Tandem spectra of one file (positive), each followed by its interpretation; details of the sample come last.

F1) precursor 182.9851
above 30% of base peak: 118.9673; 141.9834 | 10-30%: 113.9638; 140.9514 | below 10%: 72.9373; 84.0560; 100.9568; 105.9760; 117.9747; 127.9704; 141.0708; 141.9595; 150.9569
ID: Reads as inorganic or metal-containing ion. Confidence 0.80. Elutes at 5.9 min.

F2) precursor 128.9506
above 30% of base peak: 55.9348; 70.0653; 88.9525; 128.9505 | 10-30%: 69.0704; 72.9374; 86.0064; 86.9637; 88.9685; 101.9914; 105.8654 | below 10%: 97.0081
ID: Reads as iron adduct ion (FeC2H3NO2+). This scan alone may not settle the call. Confidence 0.95. Elutes at 5.9 min.

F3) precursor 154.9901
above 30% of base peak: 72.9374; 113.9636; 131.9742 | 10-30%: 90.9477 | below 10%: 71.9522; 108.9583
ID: Reads as inorganic or metal-containing ion. Confidence 0.80. Elutes at 5.9 min.

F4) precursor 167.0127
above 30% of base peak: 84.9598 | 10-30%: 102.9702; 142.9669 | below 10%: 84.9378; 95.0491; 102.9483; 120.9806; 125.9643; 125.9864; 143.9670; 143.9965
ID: Reads as inorganic or metal-containing ion. Confidence 0.80. Elutes at 6.0 min.

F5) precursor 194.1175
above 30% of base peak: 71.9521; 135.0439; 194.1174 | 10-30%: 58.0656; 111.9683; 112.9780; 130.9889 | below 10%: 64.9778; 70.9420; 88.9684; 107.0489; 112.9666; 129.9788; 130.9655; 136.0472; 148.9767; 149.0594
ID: Precursor loses C3H9N to 135.0439. Peaks explained: 135.0439 C8H7O2+, 58.0656 C3H8N+. C11H16NO2+; most likely C11H16NO2 as [M]+. No structure assigned. Elutes at 6.0 min.

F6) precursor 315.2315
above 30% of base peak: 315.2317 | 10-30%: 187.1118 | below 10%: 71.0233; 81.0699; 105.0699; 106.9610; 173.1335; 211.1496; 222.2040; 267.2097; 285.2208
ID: Precursor loses CH2O to 285.2208. Ion formula C21H31O2+; adduct and structure open. Confidence 0.99. Elutes at 6.1 min.
Candidates, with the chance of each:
- Tetrahydrocorticosterone, CC12CC(O)C3C(CCC4CC(O)CCC43C)C1CCC2C(=O)CO as [M+H-2H2O]+ 30%
- CC(C)c1cc(O)cc2c1C1CCC3(C)CC(O)CC3C1CC2 as [M+H]+ 4%
- something else 66%

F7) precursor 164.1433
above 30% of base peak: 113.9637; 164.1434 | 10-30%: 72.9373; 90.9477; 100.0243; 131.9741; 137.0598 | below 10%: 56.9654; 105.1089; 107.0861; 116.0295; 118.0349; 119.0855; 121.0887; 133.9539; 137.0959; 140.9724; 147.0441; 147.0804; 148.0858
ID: Reads as inorganic or metal-containing ion. This scan alone may not settle the call. Confidence 0.78. Elutes at 6.1 min.

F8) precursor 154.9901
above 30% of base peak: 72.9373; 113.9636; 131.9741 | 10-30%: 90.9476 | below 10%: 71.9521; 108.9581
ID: Reads as inorganic or metal-containing ion. Confidence 0.80. Elutes at 6.1 min.

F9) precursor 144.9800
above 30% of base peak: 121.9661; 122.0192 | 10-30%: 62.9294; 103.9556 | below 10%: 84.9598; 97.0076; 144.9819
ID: Reads as inorganic or metal-containing ion. Confidence 0.80. Elutes at 6.2 min.

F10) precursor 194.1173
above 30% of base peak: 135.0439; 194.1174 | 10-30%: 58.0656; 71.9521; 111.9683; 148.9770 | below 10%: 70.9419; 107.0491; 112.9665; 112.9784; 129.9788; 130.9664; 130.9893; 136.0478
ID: Precursor loses C3H9N to 135.0439. C11H16NO2+; most likely C11H16NO2 as [M]+. No structure assigned. Confidence 0.81. Elutes at 6.2 min.
Candidates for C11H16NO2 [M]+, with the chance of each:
- (4-carboxyphenyl)methyl-trimethylazanium, C[N+](C)(C)Cc1ccc(C(=O)O)cc1 48%
- (3-carboxyphenyl)methyl-trimethylazanium, C[N+](C)(C)Cc1cccc(C(=O)O)c1 3%
- something else 49%

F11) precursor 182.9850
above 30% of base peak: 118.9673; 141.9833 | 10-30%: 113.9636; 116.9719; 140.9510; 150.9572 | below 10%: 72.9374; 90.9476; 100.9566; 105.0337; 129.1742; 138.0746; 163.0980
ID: Reads as inorganic or metal-containing ion. Confidence 0.80. Elutes at 6.2 min.

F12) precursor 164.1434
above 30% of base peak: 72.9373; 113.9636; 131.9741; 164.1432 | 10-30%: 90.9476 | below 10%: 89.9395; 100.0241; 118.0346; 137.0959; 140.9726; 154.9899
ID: Reads as inorganic or metal-containing ion. Confidence 0.80. Elutes at 6.3 min.

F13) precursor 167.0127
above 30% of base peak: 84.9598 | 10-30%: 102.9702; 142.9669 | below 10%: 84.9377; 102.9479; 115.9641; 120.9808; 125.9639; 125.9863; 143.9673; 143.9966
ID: Reads as inorganic or metal-containing ion. Confidence 0.80. Elutes at 6.3 min.

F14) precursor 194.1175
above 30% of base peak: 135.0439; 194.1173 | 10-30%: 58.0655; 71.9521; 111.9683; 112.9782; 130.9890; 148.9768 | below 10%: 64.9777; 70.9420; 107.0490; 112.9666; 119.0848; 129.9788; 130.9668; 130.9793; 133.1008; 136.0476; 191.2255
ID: Precursor loses C3H9N to 135.0439. Fragment formulas: 135.0439 C8H7O2+, 58.0655 C3H8N+. C11H16NO2+; most likely C11H16NO2 as [M]+. No structure assigned. Elutes at 6.4 min.

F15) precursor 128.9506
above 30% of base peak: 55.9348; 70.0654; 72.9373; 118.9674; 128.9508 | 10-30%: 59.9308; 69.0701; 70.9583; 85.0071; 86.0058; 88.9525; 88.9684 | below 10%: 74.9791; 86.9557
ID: Reads as inorganic or metal-containing ion. Confidence 0.80. Elutes at 6.4 min.

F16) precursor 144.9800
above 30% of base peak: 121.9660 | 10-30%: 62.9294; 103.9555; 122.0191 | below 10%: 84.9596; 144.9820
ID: Reads as inorganic or metal-containing ion. Confidence 0.80. Elutes at 6.4 min.

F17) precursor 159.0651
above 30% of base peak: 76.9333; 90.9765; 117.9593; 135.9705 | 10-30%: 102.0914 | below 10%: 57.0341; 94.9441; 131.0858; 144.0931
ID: Reads as inorganic or metal-containing ion. This scan alone may not settle the call. Confidence 0.78. Elutes at 6.5 min.

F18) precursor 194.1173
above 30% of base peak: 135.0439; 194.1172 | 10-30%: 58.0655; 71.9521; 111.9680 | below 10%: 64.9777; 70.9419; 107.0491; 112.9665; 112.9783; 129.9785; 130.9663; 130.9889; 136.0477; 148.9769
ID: Precursor loses C3H9N to 135.0439. Fragment formulas: 135.0439 C8H7O2+, 58.0655 C3H8N+. C11H16NO2+; most likely C11H16NO2 as [M]+. No structure assigned. Confidence 0.81. Elutes at 6.5 min.
Candidates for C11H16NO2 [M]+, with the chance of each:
- (4-carboxyphenyl)methyl-trimethylazanium, C[N+](C)(C)Cc1ccc(C(=O)O)cc1 48%
- (3-carboxyphenyl)methyl-trimethylazanium, C[N+](C)(C)Cc1cccc(C(=O)O)c1 3%
- something else 49%

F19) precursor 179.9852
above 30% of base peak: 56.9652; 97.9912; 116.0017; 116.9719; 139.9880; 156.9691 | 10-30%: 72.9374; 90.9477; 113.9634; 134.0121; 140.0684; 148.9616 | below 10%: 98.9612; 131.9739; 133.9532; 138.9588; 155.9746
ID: Reads as inorganic or metal-containing ion. Confidence 0.80. Elutes at 6.5 min.

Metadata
Organism: Rattus
Instrument: Q Exactive
Preparation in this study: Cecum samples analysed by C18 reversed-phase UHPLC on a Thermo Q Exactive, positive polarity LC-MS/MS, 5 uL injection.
Material: cecum
Method: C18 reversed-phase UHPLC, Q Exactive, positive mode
Data set: SEED - Rat Cecum
MassIVE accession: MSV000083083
